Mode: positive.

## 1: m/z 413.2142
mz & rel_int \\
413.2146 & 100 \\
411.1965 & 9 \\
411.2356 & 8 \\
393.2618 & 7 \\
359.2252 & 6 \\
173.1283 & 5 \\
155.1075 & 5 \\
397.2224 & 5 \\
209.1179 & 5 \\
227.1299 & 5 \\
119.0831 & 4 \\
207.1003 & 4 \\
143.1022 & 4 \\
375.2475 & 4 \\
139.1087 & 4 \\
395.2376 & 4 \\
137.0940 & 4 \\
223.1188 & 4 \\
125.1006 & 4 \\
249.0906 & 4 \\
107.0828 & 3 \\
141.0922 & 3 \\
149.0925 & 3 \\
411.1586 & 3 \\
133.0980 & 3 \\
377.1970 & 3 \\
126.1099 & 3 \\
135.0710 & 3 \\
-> Best ion formula, uncertain: C19H34NaO8+. RT 3.8 min.

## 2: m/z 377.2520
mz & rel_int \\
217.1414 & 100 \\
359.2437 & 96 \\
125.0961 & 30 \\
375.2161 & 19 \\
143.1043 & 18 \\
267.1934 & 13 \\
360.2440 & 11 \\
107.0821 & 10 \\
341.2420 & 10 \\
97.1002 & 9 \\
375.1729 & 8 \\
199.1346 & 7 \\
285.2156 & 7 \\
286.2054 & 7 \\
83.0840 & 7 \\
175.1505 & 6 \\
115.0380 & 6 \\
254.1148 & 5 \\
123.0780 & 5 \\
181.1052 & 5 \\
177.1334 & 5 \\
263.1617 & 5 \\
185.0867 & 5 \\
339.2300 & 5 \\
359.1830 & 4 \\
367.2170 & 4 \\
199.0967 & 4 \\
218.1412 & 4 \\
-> Best ion formula, uncertain: C19H37O7+. A better scan would help confirm this. RT 3.8 min.

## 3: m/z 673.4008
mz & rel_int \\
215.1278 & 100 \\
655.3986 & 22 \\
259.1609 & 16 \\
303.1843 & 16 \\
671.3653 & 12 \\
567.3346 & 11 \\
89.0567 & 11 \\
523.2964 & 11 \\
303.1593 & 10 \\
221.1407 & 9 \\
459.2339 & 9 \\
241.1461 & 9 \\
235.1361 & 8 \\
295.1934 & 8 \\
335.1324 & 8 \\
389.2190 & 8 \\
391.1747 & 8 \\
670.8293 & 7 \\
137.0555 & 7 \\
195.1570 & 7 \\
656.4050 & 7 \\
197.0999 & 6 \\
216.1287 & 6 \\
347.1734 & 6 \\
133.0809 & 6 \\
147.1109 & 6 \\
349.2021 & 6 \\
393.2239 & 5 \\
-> The ion is C31H61O15+. A better scan would help confirm this. RT 3.8 min.

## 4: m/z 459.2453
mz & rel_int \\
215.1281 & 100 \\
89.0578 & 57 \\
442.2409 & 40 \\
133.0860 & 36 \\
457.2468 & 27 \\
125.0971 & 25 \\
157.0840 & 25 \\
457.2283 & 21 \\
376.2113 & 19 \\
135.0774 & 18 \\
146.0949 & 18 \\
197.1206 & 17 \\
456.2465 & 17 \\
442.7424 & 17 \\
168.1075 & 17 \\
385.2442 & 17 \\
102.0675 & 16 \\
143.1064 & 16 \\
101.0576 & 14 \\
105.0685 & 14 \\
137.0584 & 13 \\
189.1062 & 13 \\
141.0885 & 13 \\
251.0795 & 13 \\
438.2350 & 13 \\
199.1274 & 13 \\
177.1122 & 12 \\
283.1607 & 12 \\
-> Mass differences fit C2H2O3 to 385.2442. By mass alone: 143.1064 C8H15O2+. No formula scored well. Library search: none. RT 3.8 min.

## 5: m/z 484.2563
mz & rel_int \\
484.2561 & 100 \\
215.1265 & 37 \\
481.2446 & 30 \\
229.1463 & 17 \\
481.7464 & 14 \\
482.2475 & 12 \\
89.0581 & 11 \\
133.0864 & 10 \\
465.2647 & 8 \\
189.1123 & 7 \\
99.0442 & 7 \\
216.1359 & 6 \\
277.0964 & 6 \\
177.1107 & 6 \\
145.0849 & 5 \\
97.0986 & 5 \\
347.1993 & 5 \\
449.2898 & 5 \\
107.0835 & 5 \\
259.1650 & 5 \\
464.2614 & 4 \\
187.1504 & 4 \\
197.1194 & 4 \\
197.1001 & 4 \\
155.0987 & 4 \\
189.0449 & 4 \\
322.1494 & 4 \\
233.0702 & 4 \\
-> By mass alone: 145.0849 C7H13O3+. No formula scored well. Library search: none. RT 3.8 min.

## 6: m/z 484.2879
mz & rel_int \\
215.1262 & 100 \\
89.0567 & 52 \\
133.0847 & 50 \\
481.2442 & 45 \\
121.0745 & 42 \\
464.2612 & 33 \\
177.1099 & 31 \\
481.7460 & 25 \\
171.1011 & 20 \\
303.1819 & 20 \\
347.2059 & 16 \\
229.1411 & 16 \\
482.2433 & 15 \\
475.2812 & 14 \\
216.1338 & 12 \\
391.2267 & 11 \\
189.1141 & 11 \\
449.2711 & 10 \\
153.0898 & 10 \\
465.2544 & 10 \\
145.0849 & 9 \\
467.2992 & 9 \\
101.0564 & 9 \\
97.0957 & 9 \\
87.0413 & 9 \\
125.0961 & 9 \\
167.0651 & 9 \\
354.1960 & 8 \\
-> Best ion formula, uncertain: C25H42NO8+. A better scan would help confirm this. RT 3.8 min.

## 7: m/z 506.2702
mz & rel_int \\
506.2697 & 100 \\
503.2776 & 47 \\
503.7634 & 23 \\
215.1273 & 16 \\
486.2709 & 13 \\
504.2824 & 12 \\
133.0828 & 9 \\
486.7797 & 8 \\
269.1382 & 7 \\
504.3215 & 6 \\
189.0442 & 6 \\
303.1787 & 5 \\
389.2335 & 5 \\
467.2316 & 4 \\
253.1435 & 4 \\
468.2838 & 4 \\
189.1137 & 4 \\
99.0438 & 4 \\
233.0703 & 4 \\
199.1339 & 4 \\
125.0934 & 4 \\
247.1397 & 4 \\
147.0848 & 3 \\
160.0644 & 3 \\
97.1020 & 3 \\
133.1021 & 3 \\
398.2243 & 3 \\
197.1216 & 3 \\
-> Best ion formula, uncertain: C25H41NNaO8+. This ion alone may not settle the call. RT 3.8 min.

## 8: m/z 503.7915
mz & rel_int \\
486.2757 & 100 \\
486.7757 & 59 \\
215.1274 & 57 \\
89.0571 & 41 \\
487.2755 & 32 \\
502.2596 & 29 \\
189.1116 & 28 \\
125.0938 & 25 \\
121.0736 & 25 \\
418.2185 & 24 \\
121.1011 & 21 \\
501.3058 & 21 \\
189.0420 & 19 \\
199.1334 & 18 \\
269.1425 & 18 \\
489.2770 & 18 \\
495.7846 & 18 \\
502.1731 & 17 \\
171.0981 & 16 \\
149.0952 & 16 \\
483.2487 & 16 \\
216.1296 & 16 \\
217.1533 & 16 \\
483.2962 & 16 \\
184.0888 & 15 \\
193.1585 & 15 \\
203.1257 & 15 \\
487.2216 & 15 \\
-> By mass alone: 149.0952 C10H13O+, 121.1011 C9H13+. No formula scored well. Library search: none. RT 3.9 min.

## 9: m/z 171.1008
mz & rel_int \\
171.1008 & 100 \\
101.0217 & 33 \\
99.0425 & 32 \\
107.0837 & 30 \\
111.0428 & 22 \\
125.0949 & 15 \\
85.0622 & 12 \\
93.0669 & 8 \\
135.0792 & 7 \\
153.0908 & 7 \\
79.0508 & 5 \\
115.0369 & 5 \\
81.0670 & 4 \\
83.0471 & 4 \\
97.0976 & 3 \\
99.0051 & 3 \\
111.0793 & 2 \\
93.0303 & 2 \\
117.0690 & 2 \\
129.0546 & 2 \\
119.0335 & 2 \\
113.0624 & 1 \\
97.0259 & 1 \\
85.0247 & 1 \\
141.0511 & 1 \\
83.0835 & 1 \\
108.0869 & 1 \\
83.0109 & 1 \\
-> The ion is C9H15O3+. A better scan would help confirm this. RT 3.9 min.

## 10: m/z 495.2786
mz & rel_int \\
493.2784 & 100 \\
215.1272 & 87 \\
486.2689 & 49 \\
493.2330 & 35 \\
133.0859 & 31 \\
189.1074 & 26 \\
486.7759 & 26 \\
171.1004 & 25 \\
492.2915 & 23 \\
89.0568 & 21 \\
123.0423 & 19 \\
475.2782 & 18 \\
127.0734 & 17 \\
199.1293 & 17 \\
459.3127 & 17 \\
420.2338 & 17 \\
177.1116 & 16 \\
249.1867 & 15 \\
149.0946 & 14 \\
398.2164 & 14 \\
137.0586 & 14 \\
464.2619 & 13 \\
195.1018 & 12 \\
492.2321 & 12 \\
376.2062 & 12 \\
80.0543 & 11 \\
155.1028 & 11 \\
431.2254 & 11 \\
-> Best ion formula, uncertain: C23H43O11+. A better scan would help confirm this. Some main peaks are unassigned, so the spectrum may be mixed. RT 3.9 min.

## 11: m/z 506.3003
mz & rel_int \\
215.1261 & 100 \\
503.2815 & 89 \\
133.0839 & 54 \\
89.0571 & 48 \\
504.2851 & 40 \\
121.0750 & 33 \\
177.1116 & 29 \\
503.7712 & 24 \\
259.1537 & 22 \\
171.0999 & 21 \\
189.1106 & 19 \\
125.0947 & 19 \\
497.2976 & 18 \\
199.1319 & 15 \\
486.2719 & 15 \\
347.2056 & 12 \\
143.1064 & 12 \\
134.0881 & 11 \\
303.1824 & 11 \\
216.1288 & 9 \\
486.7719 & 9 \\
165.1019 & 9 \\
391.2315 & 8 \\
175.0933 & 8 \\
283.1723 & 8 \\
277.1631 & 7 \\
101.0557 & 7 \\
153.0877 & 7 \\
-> By mass alone: 165.1019 C9H13N2O+, 143.1064 C8H15O2+, 121.0750 C7H9N2+. No formula scored well. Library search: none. RT 3.9 min.

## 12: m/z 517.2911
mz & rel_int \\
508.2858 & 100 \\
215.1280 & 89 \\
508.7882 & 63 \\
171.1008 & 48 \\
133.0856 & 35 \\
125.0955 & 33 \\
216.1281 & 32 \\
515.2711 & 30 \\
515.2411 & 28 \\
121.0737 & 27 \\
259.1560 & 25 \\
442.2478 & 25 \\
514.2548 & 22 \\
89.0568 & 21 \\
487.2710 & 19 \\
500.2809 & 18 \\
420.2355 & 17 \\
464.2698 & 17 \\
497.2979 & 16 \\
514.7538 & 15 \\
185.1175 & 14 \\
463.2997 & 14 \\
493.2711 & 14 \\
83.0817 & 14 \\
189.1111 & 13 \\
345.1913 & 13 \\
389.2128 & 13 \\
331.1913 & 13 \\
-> By mass alone: 171.1008 C9H15O3+, 133.0856 C6H13O3+, 125.0955 C8H13O+. Commonly read as 133.0856 (polyethylene glycol unit), though other structures fit. No formula scored well. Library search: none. RT 3.9 min.

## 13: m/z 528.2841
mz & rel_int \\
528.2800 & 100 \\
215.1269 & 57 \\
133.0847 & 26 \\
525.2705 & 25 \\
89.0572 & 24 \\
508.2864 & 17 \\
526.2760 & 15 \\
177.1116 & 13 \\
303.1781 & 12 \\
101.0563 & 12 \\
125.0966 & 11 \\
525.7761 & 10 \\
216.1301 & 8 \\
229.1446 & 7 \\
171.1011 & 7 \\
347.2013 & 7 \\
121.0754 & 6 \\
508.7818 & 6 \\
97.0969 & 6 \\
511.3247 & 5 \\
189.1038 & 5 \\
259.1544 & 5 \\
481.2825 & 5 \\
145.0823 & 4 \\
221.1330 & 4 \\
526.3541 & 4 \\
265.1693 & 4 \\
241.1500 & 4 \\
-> By mass alone: 171.1011 C9H15O3+, 121.0754 C7H9N2+. No formula scored well. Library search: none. RT 3.9 min.

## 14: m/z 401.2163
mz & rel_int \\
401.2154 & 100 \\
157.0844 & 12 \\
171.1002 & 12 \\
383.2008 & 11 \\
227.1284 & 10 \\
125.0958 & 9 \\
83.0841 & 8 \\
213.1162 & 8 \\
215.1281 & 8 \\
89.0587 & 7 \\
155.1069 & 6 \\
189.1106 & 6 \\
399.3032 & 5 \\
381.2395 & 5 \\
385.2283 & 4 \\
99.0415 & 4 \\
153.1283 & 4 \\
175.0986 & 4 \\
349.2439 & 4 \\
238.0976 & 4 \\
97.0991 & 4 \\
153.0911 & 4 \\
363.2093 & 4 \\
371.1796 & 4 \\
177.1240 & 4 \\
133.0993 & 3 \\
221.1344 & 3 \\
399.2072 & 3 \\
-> Best ion formula, uncertain: C20H33O8+. RT 3.9 min.

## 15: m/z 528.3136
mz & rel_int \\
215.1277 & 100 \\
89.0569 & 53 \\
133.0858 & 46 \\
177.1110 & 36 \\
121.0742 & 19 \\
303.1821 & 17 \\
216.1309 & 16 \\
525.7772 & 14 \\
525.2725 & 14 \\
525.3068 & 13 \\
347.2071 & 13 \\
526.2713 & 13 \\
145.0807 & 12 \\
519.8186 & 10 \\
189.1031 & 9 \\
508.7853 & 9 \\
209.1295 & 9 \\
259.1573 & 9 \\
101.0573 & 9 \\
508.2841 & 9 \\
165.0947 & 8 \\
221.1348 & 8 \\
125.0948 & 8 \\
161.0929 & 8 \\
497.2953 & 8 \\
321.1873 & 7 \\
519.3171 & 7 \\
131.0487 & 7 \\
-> By mass alone: 133.0858 C6H13O3+. Commonly read as 133.0858 (polyethylene glycol unit), though other structures fit. No formula scored well. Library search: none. RT 3.9 min.

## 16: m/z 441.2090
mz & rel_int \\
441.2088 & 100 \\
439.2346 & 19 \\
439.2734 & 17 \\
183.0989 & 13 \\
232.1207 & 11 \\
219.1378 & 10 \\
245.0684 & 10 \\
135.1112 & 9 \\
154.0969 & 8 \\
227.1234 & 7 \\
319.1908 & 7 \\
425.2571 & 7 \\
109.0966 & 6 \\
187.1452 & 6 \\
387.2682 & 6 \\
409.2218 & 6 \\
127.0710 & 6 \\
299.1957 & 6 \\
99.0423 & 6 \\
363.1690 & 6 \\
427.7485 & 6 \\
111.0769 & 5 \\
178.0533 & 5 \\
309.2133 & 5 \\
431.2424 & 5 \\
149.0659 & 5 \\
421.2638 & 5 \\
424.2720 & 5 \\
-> Best ion formula, uncertain: C20H34NaO9+. This ion alone may not settle the call. RT 3.9 min.

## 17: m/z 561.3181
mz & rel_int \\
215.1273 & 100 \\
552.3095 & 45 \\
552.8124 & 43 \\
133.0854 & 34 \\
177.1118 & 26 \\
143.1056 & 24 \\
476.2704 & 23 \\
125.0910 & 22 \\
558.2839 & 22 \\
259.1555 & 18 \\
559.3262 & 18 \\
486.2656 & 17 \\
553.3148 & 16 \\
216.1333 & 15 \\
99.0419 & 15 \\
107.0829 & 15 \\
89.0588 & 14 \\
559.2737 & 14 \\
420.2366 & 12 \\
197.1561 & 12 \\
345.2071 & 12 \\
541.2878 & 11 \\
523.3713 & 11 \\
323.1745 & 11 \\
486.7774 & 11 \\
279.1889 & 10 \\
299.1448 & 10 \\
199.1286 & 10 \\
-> By mass alone: 143.1056 C8H15O2+, 133.0854 C6H13O3+, 89.0588 C4H9O2+. Commonly read as 133.0854 (polyethylene glycol unit), though other structures fit. No formula scored well. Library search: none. RT 3.9 min.

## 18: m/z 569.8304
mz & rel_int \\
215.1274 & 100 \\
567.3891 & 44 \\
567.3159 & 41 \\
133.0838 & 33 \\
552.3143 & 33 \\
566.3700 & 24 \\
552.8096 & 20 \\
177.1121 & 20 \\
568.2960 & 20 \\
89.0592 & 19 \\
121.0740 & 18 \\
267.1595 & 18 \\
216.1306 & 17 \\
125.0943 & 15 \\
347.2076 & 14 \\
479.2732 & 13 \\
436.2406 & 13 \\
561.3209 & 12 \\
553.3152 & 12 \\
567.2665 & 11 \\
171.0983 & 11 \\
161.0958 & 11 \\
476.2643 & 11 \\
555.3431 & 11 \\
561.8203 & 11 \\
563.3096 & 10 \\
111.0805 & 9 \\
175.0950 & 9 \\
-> By mass alone: 111.0805 C7H11O+, 89.0592 C4H9O2+. Commonly read as 89.0592 (polyethylene glycol unit), though other structures fit. No formula scored well. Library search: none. RT 3.9 min.

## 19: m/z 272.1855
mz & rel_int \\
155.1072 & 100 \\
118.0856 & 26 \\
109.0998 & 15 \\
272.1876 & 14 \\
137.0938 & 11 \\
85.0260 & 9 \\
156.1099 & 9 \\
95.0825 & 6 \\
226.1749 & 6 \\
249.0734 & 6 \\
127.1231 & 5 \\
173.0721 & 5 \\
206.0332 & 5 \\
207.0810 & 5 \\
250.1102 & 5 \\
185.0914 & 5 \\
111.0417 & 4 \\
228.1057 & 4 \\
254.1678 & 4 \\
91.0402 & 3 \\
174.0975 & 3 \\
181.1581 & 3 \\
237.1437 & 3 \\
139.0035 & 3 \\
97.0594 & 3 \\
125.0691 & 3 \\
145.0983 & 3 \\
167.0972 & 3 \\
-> C14H26NO4+; most likely C14H25NO4 as [M+H]+. No structure assigned. RT 3.9 min.
